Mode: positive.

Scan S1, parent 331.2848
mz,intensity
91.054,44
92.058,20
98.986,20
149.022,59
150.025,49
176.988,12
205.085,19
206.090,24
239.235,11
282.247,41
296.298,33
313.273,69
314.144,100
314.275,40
Ion formula C19H39O4+; adduct and structure open. RT 157 s.

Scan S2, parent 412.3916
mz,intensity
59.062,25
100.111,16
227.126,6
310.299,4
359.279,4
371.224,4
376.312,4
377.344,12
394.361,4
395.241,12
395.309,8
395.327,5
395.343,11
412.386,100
Fragments with one fitting formula: 100.111 C6H14N+. Formula: undetermined. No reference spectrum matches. RT 157 s.

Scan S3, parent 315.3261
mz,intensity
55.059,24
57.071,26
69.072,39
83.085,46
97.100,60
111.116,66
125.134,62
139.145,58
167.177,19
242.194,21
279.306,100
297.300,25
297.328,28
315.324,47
Fragments with one fitting formula: 83.085 C6H11+. Formula: undetermined. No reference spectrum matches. RT 159 s.

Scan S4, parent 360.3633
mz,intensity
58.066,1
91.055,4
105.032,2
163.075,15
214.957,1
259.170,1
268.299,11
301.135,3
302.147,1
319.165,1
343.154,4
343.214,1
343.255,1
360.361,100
Ion formula C25H46N+; adduct and structure open. RT 159 s.

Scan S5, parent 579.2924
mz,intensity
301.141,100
Best ion formula, uncertain: C32H44NaO8+. Confidence 0.65. RT 163 s.
Peak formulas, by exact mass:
- 301.141: C16H22NaO4+

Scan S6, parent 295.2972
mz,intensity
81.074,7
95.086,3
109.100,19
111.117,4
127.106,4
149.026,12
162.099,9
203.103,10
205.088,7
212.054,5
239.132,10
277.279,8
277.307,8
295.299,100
Fragments with one fitting formula: 95.086 C7H11+. Formula: undetermined. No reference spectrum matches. RT 164 s.

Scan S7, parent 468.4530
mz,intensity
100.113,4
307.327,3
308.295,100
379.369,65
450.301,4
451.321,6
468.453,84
Formula candidates: C28H58N3O2+ (score 0.47, explains 53%). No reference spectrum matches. RT 165 s.

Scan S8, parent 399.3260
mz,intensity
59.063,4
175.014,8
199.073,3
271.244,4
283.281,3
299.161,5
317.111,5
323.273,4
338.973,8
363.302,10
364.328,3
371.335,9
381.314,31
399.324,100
Ion formula C27H43O2+; adduct and structure open. RT 167 s.

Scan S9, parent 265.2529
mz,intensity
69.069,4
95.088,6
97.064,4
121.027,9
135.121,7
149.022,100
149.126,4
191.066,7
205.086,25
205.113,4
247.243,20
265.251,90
Ion formula C18H33O+; adduct and structure open. A better scan would help confirm this. RT 168 s.

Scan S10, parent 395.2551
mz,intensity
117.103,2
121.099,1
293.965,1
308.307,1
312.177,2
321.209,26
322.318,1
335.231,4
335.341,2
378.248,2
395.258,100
Ion C24H36NaO3+, likely [M+Na]+ of C24H36O3; structure open. RT 169 s.

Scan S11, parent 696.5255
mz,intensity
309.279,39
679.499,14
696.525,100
[M+NH4]+ of C36H70O11; a weak lead is CCCCCCCCC=CCCCCCCCC(=O)OCCOCCOCCOCCOCCOCCOCCOCCOCCO or something close to it. Class: Fatty Acyls. Confidence 0.59. RT 173 s.
Peak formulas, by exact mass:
- 696.525: precursor
- 679.499: C36H71O11+ (NH3 lost)
- 309.279: C20H37O2+
Ranked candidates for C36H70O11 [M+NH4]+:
- CCCCCCCCC=CCCCCCCCC(=O)OCCOCCOCCOCCOCCOCCOCCOCCOCCO, p=59%
- none of these, p=41%

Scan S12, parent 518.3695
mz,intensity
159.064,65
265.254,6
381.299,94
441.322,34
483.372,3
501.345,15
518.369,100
[M+NH4]+ of C27H48O8; a weak lead is 2,3-diacetyloxypropyl 12-acetyloxyoctadecanoate, CCCCCCC(CCCCCCCCCCC(=O)OCC(COC(C)=O)OC(C)=O)OC(C)=O or something close to it. Confidence 0.52. RT 177 s.
Peak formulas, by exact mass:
- 518.369: precursor
- 441.322: C25H45O6+ (C2H7NO2 lost)
- 381.299: C23H41O4+
- 159.064: C7H11O4+
Ranked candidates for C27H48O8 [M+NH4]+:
- 2,3-diacetyloxypropyl 12-acetyloxyoctadecanoate, CCCCCCC(CCCCCCCCCCC(=O)OCC(COC(C)=O)OC(C)=O)OC(C)=O, p=39%
- 1,3-diacetyloxypropan-2-yl 12-acetyloxyoctadecanoate, CCCCCCC(CCCCCCCCCCC(=O)OC(COC(C)=O)COC(C)=O)OC(C)=O, p=7%
- 2,3-diacetyloxypropyl 10-acetyloxyoctadecanoate, CCCCCCCCC(CCCCCCCCC(=O)OCC(COC(C)=O)OC(C)=O)OC(C)=O, p=4%
- none of these, p=50%

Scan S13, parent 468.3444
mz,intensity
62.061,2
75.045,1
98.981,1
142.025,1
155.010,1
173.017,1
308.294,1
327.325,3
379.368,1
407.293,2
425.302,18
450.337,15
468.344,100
Probably LPE O-18:0, C23H50NO6P, as [M+H]+. Confidence 0.74. RT 180 s.
Peak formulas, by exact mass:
- 468.344: precursor
- 450.337: C23H49NO5P+ (H2O lost)
- 425.302: C21H46O6P+ (C2H5N lost)
- 407.293: C21H44O5P+ (C2H7NO lost)
- 327.325: C21H43O2+
- 308.294: C20H38NO+

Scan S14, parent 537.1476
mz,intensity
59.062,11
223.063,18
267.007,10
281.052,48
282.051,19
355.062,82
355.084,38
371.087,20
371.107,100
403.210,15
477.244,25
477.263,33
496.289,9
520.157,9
Likely siloxane background ion. A better scan would help confirm this. Confidence 0.88. RT 180 s.

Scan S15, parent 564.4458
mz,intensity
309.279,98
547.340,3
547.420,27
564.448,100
Likely CCCCCCCCC=CCCCCCCCC(=O)OCCOCCOCCOCCOCCOCCO or a close isomer (C30H58O8, [M+NH4]+). Class: Fatty Acyls. Confidence 0.73. RT 183 s.
Peak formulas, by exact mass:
- 564.448: precursor
- 547.420: C30H59O8+ (NH3 lost)
- 309.279: C20H37O2+
Ranked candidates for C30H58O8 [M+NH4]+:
- CCCCCCCCC=CCCCCCCCC(=O)OCCOCCOCCOCCOCCOCCO, p=73%
- none of these, p=27%

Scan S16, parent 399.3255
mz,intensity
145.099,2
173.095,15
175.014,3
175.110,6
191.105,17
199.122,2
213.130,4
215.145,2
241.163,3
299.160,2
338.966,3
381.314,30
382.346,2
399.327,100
Ion formula C27H43O2+; adduct and structure open. A better scan would help confirm this. Confidence 0.94. RT 189 s.
Peak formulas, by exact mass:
- 399.327: precursor
- 381.314: C27H41O+ (H2O lost)
- 191.105: C12H15O2+
Ranked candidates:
- CC1=C(C=CC2=CCCC3(C)C2CCC3C(C)CCCC(C)C)CC(O)CC1=O as [M+H]+, p=12%
- 5alpha,8alpha-epidioxycholest-6-en-3beta-ol, CC(C)CCCC(C)C1CCC2C1(C)CCC1C23C=CC2(CC(O)CCC12C)OO3 as [M+H-H2O]+, p=9%
- CC(C)CCCC(C)C1CCC2C3=CC=C4CC(O)C5OC5C4(C)C3CCC21C as [M+H]+, p=5%
- none of these, p=74%

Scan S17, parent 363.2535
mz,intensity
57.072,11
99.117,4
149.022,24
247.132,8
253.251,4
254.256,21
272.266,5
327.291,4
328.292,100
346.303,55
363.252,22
Best ion formula, uncertain: C22H35O4+. Much of the strong signal is not assigned to this ion. RT 191 s.

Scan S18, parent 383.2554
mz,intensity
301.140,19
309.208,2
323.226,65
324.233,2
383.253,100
Best ion formula, uncertain: C20H40KO4+. This ion alone may not settle the call. RT 192 s.

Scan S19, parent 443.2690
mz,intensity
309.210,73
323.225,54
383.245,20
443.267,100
Formula candidates: C21H39N4O4S+ (score 0.21, explains 96%). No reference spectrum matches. RT 192 s.

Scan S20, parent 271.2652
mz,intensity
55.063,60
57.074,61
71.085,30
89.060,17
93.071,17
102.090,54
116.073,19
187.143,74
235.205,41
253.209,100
Fragments with one fitting formula: 89.060 C4H9O2+, 71.085 C5H11+. Often a marker: 89.060 (polyethylene glycol unit); isomers are possible. Formula: undetermined. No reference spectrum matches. RT 194 s.

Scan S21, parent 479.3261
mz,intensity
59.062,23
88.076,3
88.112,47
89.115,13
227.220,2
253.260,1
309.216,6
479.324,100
Fragments with one fitting formula: 88.112 C5H14N+, 88.076 C4H10NO+. Formula: undetermined. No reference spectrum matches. RT 200 s.

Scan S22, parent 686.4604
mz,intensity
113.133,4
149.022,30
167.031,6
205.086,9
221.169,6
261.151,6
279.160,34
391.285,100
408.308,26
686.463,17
Best ion formula, uncertain: C40H64NO8+. This ion alone may not settle the call. Confidence 0.54. RT 201 s.
Peak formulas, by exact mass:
- 686.463: precursor
- 391.285: C24H39O4+
- 279.160: C16H23O4+
- 205.086: C12H13O3+
- 113.133: C8H17+

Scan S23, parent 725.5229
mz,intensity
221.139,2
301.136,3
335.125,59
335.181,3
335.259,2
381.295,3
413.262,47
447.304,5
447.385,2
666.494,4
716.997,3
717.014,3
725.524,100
Formula candidates: C40H74N2O7P+ (score 0.40, explains 83%). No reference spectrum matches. RT 209 s.

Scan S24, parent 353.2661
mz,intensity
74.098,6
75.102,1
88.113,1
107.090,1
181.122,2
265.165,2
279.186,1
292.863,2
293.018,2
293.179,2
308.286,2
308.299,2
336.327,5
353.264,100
Fragments with one fitting formula: 88.113 C5H14N+. Formula: undetermined. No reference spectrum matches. RT 209 s.

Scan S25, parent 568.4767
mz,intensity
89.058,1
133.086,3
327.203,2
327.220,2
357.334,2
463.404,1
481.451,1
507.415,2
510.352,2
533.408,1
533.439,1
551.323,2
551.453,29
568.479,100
[M+NH4]+ of C30H62O8; a weak lead is CCCCCCCCCCCCCCCCOCCOCCOCCOCCOCCOCCOCCO or something close to it. A better scan would help confirm this. Confidence 0.60. RT 210 s.
Peak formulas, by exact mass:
- 568.479: precursor
- 551.453: C30H63O8+ (NH3 lost)
- 327.203: C14H31O8+
Ranked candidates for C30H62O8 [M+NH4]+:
- CCCCCCCCCCCCCCCCOCCOCCOCCOCCOCCOCCOCCO, p=60%
- none of these, p=40%

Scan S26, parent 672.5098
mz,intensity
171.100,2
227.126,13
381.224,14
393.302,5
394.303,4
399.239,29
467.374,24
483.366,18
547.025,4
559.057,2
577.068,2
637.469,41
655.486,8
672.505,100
Best ion formula, uncertain: C37H70NO9+. RT 211 s.
Peak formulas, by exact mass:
- 672.505: precursor
- 637.469: C37H65O8+ (H2O + NH3 lost)
- 483.366: C28H51O6+
- 467.374: C28H51O5+
- 399.239: C21H35O7+
- 227.126: C12H19O4+
- 171.100: C9H15O3+

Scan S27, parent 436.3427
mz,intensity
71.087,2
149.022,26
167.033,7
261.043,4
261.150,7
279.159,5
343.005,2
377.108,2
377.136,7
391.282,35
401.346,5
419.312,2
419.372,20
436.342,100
Best ion formula, uncertain: C26H46NO4+. A better scan would help confirm this. RT 212 s.

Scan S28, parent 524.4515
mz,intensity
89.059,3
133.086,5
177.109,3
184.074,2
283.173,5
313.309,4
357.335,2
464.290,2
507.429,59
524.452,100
Fragments with one fitting formula: 133.086 C6H13O3+, 89.059 C4H9O2+. Formula: undetermined. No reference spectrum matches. RT 213 s.

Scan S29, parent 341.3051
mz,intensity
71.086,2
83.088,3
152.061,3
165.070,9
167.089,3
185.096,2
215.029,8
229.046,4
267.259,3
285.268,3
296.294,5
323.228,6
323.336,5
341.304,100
Best ion formula, uncertain: C21H41O3+. RT 220 s.

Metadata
Source: Aedes albopictus
This injection: method: QTOF positive mode; time: 11 days post-oviposition; material: eggs; treatment: long day photoperiod (16h light:8h dark), non-diapause
Dataset: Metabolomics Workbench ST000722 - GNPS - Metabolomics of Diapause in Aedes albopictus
Tags: Metabolomics Workbench, ST000722, MS analysis
Accession: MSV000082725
